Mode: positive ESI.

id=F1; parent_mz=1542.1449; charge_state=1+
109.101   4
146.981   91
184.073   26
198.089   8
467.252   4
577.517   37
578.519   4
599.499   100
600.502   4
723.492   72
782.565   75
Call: Composition C84H164N2NaO16P2+; not identified further. Another ion of the same compound would help confirm this. Much of the strong signal is not assigned to this ion. Retention time: 732 s.

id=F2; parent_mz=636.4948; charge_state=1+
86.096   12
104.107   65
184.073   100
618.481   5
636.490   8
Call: Tentatively the lipid LPC 26:0 (C34H70NO7P, [M+H]+). (p = 0.58). Retention time: 675 s.

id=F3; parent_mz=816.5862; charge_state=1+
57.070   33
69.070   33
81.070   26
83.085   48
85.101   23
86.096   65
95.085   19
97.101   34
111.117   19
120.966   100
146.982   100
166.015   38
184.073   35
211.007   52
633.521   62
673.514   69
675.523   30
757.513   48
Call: Mass differences fit C3H9N to 757.513. Composition C46H84NNaO7P+; not identified further. Another ion of the same compound would help confirm this. (p = 0.97). Retention time: 734 s.

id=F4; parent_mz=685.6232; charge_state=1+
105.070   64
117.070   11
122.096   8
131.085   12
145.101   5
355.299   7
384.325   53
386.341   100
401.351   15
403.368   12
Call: Tentative composition C44H81N2O3+. (p = 0.67). Retention time: 672 s.
Possible structures for C44H80N2O3 [M+H]+ (probability): CCCCCCCCCCCCCCCCCC(=O)NCc1cccc(CNC(=O)CCCCCCCCCCC(O)CCCCCC)c1: 15% | CCCCCCCCCCCCCCCCCC(=O)NCc1ccc(CNC(=O)CCCCCCCCCCC(O)CCCCCC)cc1 (in silico): 4% | something else: 81%

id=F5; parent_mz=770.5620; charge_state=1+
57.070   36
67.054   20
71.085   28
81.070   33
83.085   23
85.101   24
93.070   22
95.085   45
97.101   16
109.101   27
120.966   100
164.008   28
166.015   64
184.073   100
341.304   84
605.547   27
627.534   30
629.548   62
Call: Small ions: 109.101 C8H13+, 95.085 C7H11+, 81.070 C6H9+, 71.085 C5H11+, 57.070 C4H9+. Retention time: 768 s.

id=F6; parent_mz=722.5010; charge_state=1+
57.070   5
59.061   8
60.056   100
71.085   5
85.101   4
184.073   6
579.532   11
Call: Small ions: 59.061 C2H7N2+, 57.070 C4H9+. Retention time: 762 s.

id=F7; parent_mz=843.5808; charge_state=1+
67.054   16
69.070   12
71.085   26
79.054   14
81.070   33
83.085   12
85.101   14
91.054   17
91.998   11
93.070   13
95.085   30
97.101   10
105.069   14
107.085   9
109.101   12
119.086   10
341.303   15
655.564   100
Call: Small ions: 95.085 C7H11+, 91.054 C7H7+, 81.070 C6H9+, 71.085 C5H11+, 67.054 C5H7+. Commonly read as 91.054 (benzyl or tropylium), though other structures fit. Retention time: 695 s.

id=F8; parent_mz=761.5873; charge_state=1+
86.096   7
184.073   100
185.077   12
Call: Likely the lipid PC 34:1 (C42H82NO8P, [M+H]+). What was isolated is the M+1 isotope of that ion. (p = 0.87). Retention time: 752 s.

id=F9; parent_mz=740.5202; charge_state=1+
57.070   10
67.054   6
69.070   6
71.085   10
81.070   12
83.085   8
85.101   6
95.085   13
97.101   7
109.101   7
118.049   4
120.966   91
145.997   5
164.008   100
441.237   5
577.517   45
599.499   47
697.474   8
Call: Mass differences fit C2H8NO4P to 599.499. C39H76NNaO8P+; most likely C39H76NO8P as [M+Na]+. No structure assigned. (p = 0.88). Retention time: 726 s.

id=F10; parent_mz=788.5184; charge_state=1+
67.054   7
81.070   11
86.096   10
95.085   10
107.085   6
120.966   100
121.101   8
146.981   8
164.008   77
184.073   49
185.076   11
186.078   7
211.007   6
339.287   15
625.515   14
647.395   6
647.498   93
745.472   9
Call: Mass differences fit C2H8NO4P to 647.498. Tentative composition C43H76NNaO8P+. Retention time: 714 s.

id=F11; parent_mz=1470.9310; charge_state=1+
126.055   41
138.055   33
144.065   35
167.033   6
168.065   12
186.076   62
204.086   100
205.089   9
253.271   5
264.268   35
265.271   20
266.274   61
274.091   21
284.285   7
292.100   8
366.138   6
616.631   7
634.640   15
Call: Tentative composition C73H134N3O26+. What was isolated is the M+2 isotope of that ion. (p = 0.76). Retention time: 712 s.

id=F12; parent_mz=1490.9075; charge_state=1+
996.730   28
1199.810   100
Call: C73H133N3NaO26+; most likely C73H133N3O26 as [M+Na]+. No structure assigned. (p = 0.83). Retention time: 711 s.
Possible structures for C73H133N3O26 [M+Na]+ (probability): GM2 d18:1/24:0, CCCCCCCCCCCCCC=CC(O)C(COC1OC(CO)C(OC2OC(CO)C(OC3OC(CO)C(O)C(O)C3NC(C)=O)C(OC3(C(=O)O)CC(O)C(NC(C)=O)C(C(O)C(O)CO)O3)C2O)C(O)C1O)NC(=O)CCCCCCCCCCCCCCCCCCCCCCC: 15% | GM2 d20:1/22:0, CCCCCCCCCCCCCCCC=CC(O)C(COC1OC(CO)C(OC2OC(CO)C(OC3OC(CO)C(O)C(O)C3NC(C)=O)C(OC3(C(=O)O)CC(O)C(NC(C)=O)C(C(O)C(O)CO)O3)C2O)C(O)C1O)NC(=O)CCCCCCCCCCCCCCCCCCCCC: 4% | something else: 81%

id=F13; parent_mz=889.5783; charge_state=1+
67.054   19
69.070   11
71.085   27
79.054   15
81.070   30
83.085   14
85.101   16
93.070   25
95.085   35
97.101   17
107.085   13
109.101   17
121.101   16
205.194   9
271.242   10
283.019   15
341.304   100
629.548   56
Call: Tentatively the lipid PI 38:3 (C47H85O13P, [M+H]+). (p = 0.50). Retention time: 676 s.

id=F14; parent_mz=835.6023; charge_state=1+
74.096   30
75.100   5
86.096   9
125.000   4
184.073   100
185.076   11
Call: Likely the lipid PC 40:6 (C48H84NO8P, [M+H]+). What was isolated is the M+1 isotope of that ion. (p = 0.90). Retention time: 728 s.

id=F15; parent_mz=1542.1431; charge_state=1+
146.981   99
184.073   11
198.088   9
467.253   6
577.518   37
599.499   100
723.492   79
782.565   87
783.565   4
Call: Composition C84H164N2NaO16P2+; not identified further. Another ion of the same compound would help confirm this. Much of the strong signal is not assigned to this ion. Retention time: 725 s.

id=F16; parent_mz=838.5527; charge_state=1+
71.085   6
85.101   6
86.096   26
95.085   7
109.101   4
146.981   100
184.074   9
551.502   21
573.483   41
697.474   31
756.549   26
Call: Small ions: 95.085 C7H11+, 86.096 C5H12N+, 85.101 C6H13+, 71.085 C5H11+. Retention time: 719 s.

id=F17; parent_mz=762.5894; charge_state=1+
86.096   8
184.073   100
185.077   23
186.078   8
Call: Likely the lipid PC 34:1 (C42H82NO8P, [M+H]+). What was isolated is the M+2 isotope of that ion. (p = 0.87). Retention time: 724 s.

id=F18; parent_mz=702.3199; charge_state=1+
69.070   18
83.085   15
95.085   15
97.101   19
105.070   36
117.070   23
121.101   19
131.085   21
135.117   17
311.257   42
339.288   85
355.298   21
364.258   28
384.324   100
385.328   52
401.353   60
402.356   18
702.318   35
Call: Small ions: 131.085 C10H11+, 121.101 C9H13+, 117.070 C9H9+, 105.070 C8H9+, 97.101 C7H13+. Retention time: 765 s.

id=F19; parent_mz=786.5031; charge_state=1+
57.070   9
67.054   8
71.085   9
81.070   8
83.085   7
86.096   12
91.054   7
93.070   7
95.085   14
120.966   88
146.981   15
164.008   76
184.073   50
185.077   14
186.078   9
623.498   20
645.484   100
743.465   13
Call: Mass differences fit C2H8NO4P to 645.484. Tentative composition C43H74NNaO8P+. (p = 0.59). Retention time: 699 s.

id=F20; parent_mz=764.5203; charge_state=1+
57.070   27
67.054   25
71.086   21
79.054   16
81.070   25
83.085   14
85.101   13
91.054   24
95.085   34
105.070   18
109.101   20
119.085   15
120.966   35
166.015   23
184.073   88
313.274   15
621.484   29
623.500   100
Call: Mass differences fit C2H8NO4P to 623.500. Composition C43H75NO8P+; not identified further. (p = 0.96). Retention time: 703 s.

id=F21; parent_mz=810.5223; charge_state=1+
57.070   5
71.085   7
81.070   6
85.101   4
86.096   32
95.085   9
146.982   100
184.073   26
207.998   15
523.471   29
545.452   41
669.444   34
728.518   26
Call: Likely the lipid PS 36:2 (C42H78NO10P, [M+Na]+). Another ion of the same compound would help confirm this. (p = 0.77). Retention time: 681 s.

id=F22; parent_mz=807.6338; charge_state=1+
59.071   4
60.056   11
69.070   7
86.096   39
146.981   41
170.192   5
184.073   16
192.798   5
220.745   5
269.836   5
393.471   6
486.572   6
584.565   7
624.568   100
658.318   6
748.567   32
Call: Likely the lipid SM 40:2;O2 (C45H89N2O6P, [M+Na]+). (p = 0.88). Retention time: 767 s.

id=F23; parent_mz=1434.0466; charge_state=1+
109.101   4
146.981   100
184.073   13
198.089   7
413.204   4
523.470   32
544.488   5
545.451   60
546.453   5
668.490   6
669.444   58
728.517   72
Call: Composition C76H152N2NaO16P2+; not identified further. Another ion of the same compound would help confirm this. Much of the strong signal is not assigned to this ion. Retention time: 683 s.

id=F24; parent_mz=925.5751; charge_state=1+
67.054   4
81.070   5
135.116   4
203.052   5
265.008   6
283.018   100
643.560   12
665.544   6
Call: C48H87NaO13P+; most likely C48H87O13P as [M+Na]+. No structure assigned. (p = 0.83). Retention time: 685 s.

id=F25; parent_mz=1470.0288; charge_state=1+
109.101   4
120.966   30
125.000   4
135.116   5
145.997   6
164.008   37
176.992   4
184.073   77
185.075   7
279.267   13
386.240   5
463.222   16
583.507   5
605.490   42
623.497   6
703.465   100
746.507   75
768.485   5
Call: Composition C82H148N2NaO14P2+; not identified further. Another ion of the same compound would help confirm this. Much of the strong signal is not assigned to this ion. Retention time: 723 s.

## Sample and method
Species: Homo sapiens
Acquired on: Thermo Q Exactive Orbitrap
This injection: genotype: wild type; treatment: 13C3 serine tracer; material: lung cancer cells; method: reversed phase C18, positive mode; strain: A549; time: 24 hours
Data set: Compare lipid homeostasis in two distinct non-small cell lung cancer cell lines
